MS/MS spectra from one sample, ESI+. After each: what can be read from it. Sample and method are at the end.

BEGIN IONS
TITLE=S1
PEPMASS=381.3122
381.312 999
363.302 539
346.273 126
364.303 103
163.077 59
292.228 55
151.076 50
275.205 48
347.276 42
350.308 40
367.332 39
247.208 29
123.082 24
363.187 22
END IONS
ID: Precursor loses H2O + NH3 to 346.273. Ion formula C22H41N2O3+; adduct and structure open. A better scan would help confirm this. RT = 339 s

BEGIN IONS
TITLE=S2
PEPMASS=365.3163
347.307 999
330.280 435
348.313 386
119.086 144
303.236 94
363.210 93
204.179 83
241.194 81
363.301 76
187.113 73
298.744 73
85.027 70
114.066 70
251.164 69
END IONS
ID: Low-mass fragments fit 119.086 C9H11+, 114.066 C4H8N3O+. No formula scored well. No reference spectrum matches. RT = 342 s

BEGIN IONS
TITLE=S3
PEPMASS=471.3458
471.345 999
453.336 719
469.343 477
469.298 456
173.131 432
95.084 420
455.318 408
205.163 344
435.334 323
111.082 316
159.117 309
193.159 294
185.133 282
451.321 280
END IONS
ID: Ion formula probably C28H48NaO4+. RT = 356 s

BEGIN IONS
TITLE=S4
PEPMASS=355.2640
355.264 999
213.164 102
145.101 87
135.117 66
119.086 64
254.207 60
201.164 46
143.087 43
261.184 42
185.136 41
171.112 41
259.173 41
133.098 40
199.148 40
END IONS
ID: Ion formula C24H35O2+; adduct and structure open. RT = 343 s

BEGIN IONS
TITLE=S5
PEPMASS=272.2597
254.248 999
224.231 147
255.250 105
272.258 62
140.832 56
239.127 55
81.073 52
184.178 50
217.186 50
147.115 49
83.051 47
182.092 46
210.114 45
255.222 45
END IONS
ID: Precursor loses H2O to 254.248. C16H34NO2+; most likely C16H33NO2 as [M+H]+. No structure assigned. RT = 367 s

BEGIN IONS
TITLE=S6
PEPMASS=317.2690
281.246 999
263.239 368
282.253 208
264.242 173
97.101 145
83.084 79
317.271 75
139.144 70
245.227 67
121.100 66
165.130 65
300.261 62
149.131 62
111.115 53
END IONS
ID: Precursor loses 2 H2O to 281.246. Ion formula C18H37O4+; adduct and structure open. A better scan would help confirm this. RT = 355 s.
Possible structures for C18H36O4 [M+H]+ (probability): 11% 9,10-Dihydroxystearic acid, CCCCCCCCC(O)C(O)CCCCCCCC(=O)O | 3% CCCCC(O)CCCCCCCCCCC(O)CC(=O)O (in silico) | 86% other

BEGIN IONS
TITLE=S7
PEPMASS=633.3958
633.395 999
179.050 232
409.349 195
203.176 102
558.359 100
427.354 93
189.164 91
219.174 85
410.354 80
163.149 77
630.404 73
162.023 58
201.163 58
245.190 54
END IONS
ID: Precursor loses C2H5NO2 to 558.359. No formula scored well. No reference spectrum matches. RT = 363 s

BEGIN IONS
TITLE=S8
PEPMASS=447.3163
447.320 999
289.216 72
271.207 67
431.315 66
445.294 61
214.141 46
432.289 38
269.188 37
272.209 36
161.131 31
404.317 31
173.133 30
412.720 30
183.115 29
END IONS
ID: Low-mass fragments fit 173.133 C13H17+. No formula scored well. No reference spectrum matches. RT = 367 s

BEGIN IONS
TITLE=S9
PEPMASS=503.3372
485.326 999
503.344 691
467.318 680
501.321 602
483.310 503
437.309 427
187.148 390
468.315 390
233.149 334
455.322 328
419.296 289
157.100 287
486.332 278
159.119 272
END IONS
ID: No formula scored well. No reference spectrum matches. RT = 363 s

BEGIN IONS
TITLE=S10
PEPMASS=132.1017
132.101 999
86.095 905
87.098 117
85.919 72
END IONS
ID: Precursor loses CH2O2 to 86.095. Ion formula probably C6H14NO2+. A better scan would help confirm this. RT = 361 s

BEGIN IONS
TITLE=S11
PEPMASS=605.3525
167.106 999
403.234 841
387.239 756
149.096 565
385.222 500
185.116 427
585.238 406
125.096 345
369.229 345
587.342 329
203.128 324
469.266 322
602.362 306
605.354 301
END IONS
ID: Low-mass fragments fit 149.096 C10H13O+, 125.096 C8H13O+. No formula scored well. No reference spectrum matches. RT = 342 s

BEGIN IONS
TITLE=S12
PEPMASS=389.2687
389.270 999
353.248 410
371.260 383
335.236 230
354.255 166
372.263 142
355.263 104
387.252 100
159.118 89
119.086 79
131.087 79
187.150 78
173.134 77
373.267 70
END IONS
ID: Precursor loses 3 H2O to 335.236. Ion formula C24H37O4+; adduct and structure open. RT = 338 s

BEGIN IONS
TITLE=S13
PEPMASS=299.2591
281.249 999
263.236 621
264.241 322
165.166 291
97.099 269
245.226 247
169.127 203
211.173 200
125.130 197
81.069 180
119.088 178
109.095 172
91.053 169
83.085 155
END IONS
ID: Precursor loses 2 H2O to 263.236, 3 H2O to 245.226. Ion formula C18H35O3+; adduct and structure open. RT = 360 s

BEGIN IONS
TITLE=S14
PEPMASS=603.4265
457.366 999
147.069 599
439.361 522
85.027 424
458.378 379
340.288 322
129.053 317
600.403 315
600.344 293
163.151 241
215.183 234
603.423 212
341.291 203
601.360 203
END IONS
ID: Precursor loses C6H10O4 to 457.366. Ion formula probably C36H59O7+. A better scan would help confirm this. RT = 366 s

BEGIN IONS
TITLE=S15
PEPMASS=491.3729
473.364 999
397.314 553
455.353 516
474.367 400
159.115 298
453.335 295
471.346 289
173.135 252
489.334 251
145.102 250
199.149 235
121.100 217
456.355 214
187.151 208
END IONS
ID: Ion formula C30H51O5+; adduct and structure open. A better scan would help confirm this. RT = 349 s

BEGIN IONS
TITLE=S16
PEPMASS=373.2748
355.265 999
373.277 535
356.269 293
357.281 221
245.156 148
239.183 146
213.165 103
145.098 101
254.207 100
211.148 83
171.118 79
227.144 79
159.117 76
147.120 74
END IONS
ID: Low-mass fragments fit 159.117 C12H15+. No formula scored well. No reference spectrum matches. RT = 346 s

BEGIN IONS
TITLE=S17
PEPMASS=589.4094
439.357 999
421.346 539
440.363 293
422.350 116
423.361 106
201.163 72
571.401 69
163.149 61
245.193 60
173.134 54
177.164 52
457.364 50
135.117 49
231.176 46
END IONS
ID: C35H57O7+; most likely C35H56O7 as [M+H]+. No structure assigned. RT = 360 s

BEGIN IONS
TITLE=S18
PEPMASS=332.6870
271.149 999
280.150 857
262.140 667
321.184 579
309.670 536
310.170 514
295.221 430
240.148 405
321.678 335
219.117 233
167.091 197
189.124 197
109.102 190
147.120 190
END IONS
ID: Low-mass fragments fit 109.102 C8H13+. No formula scored well. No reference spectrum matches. RT = 352 s

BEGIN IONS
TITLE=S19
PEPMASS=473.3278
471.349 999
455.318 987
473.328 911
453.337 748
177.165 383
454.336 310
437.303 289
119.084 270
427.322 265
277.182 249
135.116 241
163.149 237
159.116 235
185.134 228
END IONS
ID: Precursor loses 2 H2O to 437.303. Low-mass fragments fit 159.116 C12H15+, 135.116 C10H15+. No formula scored well. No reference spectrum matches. RT = 367 s

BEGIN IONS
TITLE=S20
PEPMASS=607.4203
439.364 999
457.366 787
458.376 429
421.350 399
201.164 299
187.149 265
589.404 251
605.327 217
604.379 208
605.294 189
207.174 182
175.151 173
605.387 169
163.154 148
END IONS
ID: Ion formula C35H59O8+; adduct and structure open. A better scan would help confirm this. RT = 363 s

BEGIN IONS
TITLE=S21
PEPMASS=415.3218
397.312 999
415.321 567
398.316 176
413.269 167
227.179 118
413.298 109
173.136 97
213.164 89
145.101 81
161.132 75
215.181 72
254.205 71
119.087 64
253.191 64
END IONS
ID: Ion formula C27H43O3+; adduct and structure open. A better scan would help confirm this. RT = 353 s

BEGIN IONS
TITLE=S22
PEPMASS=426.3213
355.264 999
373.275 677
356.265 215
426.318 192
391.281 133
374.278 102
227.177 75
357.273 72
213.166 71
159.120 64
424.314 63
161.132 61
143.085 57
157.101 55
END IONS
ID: Precursor loses H2O + NH3 to 391.281. Ion formula C24H44NO5+; adduct and structure open. A better scan would help confirm this. RT = 343 s

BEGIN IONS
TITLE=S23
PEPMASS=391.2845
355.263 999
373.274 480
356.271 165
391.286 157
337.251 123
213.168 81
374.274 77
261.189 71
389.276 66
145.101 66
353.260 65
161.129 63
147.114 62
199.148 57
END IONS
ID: Precursor loses 3 H2O to 337.251. C24H39O4+; most likely C24H38O4 as [M+H]+. No structure assigned. RT = 343 s

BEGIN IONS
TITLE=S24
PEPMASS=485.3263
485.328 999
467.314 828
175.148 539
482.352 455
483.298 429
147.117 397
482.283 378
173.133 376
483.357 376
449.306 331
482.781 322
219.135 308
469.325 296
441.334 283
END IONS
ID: Precursor loses H2O to 467.314, CO2 to 441.334. Ion formula C30H45O5+; adduct and structure open. A better scan would help confirm this. RT = 344 s

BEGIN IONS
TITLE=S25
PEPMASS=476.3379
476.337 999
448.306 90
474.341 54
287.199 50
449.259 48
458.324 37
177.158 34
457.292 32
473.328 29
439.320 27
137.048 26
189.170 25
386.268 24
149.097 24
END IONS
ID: Precursor loses H2O to 458.324, C2H4 to 448.306. Ion formula probably C28H46NO5+. RT = 359 s

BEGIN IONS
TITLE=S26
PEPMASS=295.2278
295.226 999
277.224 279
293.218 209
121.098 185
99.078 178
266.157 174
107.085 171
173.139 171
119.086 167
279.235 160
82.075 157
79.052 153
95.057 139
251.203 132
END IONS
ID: Ion formula probably C18H31O3+. Some main peaks are unassigned, so the spectrum may be mixed. RT = 354 s

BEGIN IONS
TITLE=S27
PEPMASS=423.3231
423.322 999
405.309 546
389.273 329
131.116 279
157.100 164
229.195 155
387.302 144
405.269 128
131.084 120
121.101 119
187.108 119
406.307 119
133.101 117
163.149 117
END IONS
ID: Ion formula probably C24H43N2O4+. RT = 337 s

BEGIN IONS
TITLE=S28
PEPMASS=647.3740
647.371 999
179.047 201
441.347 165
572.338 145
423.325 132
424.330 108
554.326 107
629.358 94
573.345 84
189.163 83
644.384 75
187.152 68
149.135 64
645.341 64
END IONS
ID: Precursor loses C2H5NO2 to 572.338. No formula scored well. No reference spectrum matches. RT = 356 s

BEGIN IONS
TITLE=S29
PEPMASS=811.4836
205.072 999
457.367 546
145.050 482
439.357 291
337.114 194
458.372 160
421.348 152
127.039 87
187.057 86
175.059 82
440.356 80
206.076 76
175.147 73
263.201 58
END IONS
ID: Ion formula probably C43H71O14+. A better scan would help confirm this. RT = 355 s

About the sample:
Source: Mus musculus
MS platform: maXis
Health: no IgA
Extract: ethanol-water (9:1)
Strain: C57Bl/6
Material: feces
Time: 6 months
Genotype: Iga knockout
Treatment: normal chow diet
Method: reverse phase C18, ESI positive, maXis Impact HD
Antibiotics: none
Project: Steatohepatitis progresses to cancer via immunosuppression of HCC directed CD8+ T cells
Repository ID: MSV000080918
